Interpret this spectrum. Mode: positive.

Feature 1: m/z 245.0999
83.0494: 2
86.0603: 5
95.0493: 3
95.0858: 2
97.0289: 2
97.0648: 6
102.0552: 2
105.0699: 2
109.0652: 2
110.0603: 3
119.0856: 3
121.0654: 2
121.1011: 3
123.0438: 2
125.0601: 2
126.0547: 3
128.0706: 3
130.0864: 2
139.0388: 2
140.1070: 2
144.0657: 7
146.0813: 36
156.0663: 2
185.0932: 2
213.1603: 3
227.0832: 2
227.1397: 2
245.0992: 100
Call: Ion formula C9H18NaO6+; adduct and structure open. This ion alone may not settle the call. Retention time: 1.4 min.

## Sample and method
Source given for the study: environmental samples
Study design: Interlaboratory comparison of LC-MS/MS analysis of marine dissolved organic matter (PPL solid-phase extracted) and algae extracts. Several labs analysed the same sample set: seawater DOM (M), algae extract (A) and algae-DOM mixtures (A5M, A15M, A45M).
Extract: PPL solid-phase extraction
Method: laboratory 1
Material: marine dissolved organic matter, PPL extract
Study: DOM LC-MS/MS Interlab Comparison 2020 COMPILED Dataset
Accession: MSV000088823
